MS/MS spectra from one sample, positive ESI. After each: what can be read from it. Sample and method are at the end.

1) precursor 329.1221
311.2469 47
307.1754 47
307.0987 60
304.2935 45
285.2746 83
281.2406 49
269.1927 47
264.1992 45
241.2187 49
218.1428 51
209.1521 47
201.1280 47 C14H17O+
198.0944 49
187.1085 54
181.1600 47
167.1393 49
163.0732 268
151.1062 49
149.0583 999 C9H9O2+
149.0166 49
146.0945 49 C10H12N+
141.0373 45
123.1160 67
121.1014 47 C9H13+
119.0466 172
115.0528 54 C9H7+
109.0990 54 C8H13+
105.0339 286 C7H5O+
Annotation: Ion C16H17N4O4+, likely [M+H]+ of C16H16N4O4; structure open. This scan alone may not settle the call. Estimated probability 0.75. Elutes at 5.7 min.

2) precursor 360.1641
254.2514 40
164.0766 124
163.0736 999 C10H11O2+
106.0332 74
105.0316 265 C7H5O+
Annotation: Ion C16H26NO8+, likely [M+NH4]+ of C16H22O8; structure open. This scan alone may not settle the call. Estimated probability 0.74. Elutes at 4.8 min.

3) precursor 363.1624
327.1650 178
321.1111 112 C17H18FO5+ (C3H6 lost)
311.2272 101
291.1022 108 C16H16FO4+ (C4H8O lost)
273.0786 112
252.0861 97
246.1034 101
243.1016 166
235.1099 112
193.0896 101
178.1010 97
174.9681 101
167.0659 182
164.0770 321
163.0734 999 C10H11O2+
152.0633 108
151.0752 225
151.0451 116
145.0582 170
137.0587 720
129.0672 97 C10H9+
123.0741 112
123.0386 93
122.0339 252
117.0661 97
106.0352 97
105.0324 228
103.0519 163 C8H7+
Annotation: Ion formula probably C20H24FO5+. This scan alone may not settle the call. Estimated probability 0.77. Elutes at 2.9 min.

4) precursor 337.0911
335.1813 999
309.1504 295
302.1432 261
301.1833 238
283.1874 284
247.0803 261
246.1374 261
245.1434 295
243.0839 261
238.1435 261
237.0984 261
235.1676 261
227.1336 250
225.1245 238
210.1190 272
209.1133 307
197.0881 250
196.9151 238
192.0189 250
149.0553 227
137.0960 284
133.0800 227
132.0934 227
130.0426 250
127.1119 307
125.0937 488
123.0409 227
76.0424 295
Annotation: Ion formula probably C16H17O8+. Another ion of the same compound would help confirm this. Elutes at 3.0 min.

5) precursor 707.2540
705.4015 54
608.1887 49
606.3801 47
595.2213 49
568.7617 51
493.1690 49
453.6738 49
395.2597 51
391.2446 130
368.3208 54
367.1427 64
366.1397 231
365.6814 56
365.1346 999
349.1258 51
347.1523 64 C12H27O11+
337.1058 49
317.1544 51
251.1220 54 C12H20NaO4+
243.1058 47 C8H19O8+
216.2001 51
190.2270 47
181.0475 49
163.0723 74 C8H12NaO2+
159.1207 54
155.1457 47
119.0823 47
105.0667 80
Annotation: Ion formula probably C32H44NaO16+. This scan alone may not settle the call. Estimated probability 0.70. Elutes at 5.6 min.

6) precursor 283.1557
190.1301 47
189.1266 262 C13H17O+ (C2H6O4 lost)
147.0790 84 C10H11O+
133.0644 92 C9H9O+
108.0506 70
107.0478 999 C7H7O+
Annotation: Ion formula probably C15H23O5+. Estimated probability 0.61. Elutes at 4.3 min.

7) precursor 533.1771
504.1393 43
503.1356 155 C28H23O9+ (C2H6 lost)
399.1090 98 C21H19O8+
381.0995 71
363.1279 114
362.1257 999
163.0740 111 C10H11O2+
105.0324 83 C7H5O+
Annotation: Ion formula probably C30H29O9+. Another ion of the same compound would help confirm this. Estimated probability 0.55. Elutes at 6.1 min.

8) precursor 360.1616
165.0762 48
164.0784 111
163.0739 999 C10H11O2+
106.0365 64
105.0325 290 C7H5O+
Annotation: Ion formula probably C16H26NO8+. This scan alone may not settle the call. Estimated probability 0.74. Elutes at 5.3 min.

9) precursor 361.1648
164.0768 121
163.0731 999 C10H11O2+
106.0360 66
105.0322 277 C7H5O+
Annotation: Ion formula probably C20H25O6+. Another ion of the same compound would help confirm this. Estimated probability 0.72. Elutes at 1.9 min.

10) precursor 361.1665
164.0769 134
163.0734 999 C10H11O2+
106.0353 53
105.0322 240 C7H5O+
Annotation: Ion formula probably C20H25O6+. Another ion of the same compound would help confirm this. Estimated probability 0.70. Elutes at 1.0 min.

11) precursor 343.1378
223.0505 40
212.8690 40
199.1676 45
181.0423 42
164.0746 113
163.0740 999 C10H11O2+
105.0329 394 C7H5O+
Annotation: Ion formula probably C16H23O8+. Another ion of the same compound would help confirm this. Estimated probability 0.60. Elutes at 0.8 min.

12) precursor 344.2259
342.2502 53
342.1141 51
341.1146 44
335.0682 49
328.2072 60
309.1994 55
293.2385 46
292.1988 97
291.1910 135
254.2094 44
203.1460 51
202.1639 51
193.1214 247
187.0974 42
166.9926 51
165.0917 42 C10H13O2+
164.0781 181
163.0734 999 C10H11O2+
155.0565 42
151.1452 46
135.0760 55
124.1194 51
117.0682 55 C9H9+
109.1030 44
109.0636 64 C7H9O+
106.0340 119
105.0329 353 C7H5O+
88.0887 44
Annotation: Likely heptaethylene glycol, OCCOCCOCCOCCOCCOCCOCCO (C14H30O8, [M+NH4]+). This scan alone may not settle the call. Estimated probability 0.86. Elutes at 5.5 min.
Candidates for C14H30O8 [M+NH4]+, with the chance of each: heptaethylene glycol, OCCOCCOCCOCCOCCOCCOCCO (0.86); something else (0.14)

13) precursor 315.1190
313.1591 75
300.1665 70
297.1464 49
285.1046 51
281.1071 54
279.1348 82
269.1078 61
259.1658 47
239.2371 49
223.0829 47
215.0732 51
205.0491 47 C11H9O4+
204.0965 61
195.0448 63 C13H7O2+
183.0971 44
178.0923 49
177.0896 171 C11H13O2+
172.0768 44
163.0671 47
163.0368 51 C9H7O3+
153.0898 44 C9H13O2+
151.0394 44 C8H7O3+
150.0640 239
149.0583 999 C9H9O2+ (piece *CCOC(=O)c1ccccc1)
120.0796 56
107.0877 44
105.0326 510 C7H5O+ benzoyl
91.0522 44 C7H7+
Annotation: Likely Diethylene glycol dibenzoate, O=C(OCCOCCOC(=O)c1ccccc1)c1ccccc1 (C18H18O5, [M+H]+). Likely class: Benzene and substituted derivatives. Estimated probability 0.83. Elutes at 2.3 min.
Candidates for C18H18O5 [M+H]+, with the chance of each: Diethylene glycol dibenzoate, O=C(OCCOCCOC(=O)c1ccccc1)c1ccccc1 (0.83); something else (0.17)

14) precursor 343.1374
293.2125 90
273.1376 43
267.1585 41
211.1302 98 C12H19O3+
195.1004 61 C11H15O3+
164.0783 107
163.0741 999 C10H11O2+
105.0320 401 C7H5O+
Annotation: Ion formula probably C16H23O8+. Another ion of the same compound would help confirm this. Estimated probability 0.73. Elutes at 4.3 min.

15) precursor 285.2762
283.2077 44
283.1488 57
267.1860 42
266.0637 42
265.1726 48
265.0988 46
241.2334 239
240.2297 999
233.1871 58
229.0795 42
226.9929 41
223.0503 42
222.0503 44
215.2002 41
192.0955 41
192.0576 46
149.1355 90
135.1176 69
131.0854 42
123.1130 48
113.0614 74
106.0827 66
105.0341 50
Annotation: Ion formula probably C18H37O2+. This scan alone may not settle the call. Elutes at 4.5 min.

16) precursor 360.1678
321.1051 57
248.1630 41 C15H22NO2+
177.0175 41 C9H5O4+
164.0760 164
163.0738 999 C10H11O2+
105.0324 537 C7H5O+
Annotation: Ion formula probably C16H26NO8+. This scan alone may not settle the call. Estimated probability 0.52. Elutes at 2.5 min.

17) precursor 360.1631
164.0775 115
163.0739 999 C10H11O2+
105.0325 170 C7H5O+
Annotation: Ion formula probably C16H26NO8+. This scan alone may not settle the call. Estimated probability 0.72. Elutes at 1.7 min.

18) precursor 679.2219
612.7625 50
550.9059 52
528.1586 44
520.1476 42
519.1375 61 C21H27O15+
514.3013 44
489.2829 46
470.9608 50
424.2657 50
416.1256 42
369.2260 44
367.2160 57
367.1483 42
366.1391 238
365.1346 999
354.2339 44
351.2083 59
345.1514 44
341.2399 46 C21H34NaO2+
338.1099 83
337.1925 109
337.1006 450
336.1832 48
335.1764 46
293.1470 44 C18H22NaO2+
237.1141 48
197.0744 42
181.0457 83 C7H10NaO4+
Annotation: Ion formula probably C30H40NaO16+. Another ion of the same compound would help confirm this. Estimated probability 0.57. Elutes at 3.3 min.

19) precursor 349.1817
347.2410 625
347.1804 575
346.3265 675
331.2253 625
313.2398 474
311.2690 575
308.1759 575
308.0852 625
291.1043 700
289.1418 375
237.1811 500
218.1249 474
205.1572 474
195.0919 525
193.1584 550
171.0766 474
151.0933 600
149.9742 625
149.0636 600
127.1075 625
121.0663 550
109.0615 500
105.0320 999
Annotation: Ion formula probably C14H30NaO8+. Another ion of the same compound would help confirm this. Elutes at 5.5 min.

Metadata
Source: Homo sapiens
MS platform: maXis
Material: skin swab
Title: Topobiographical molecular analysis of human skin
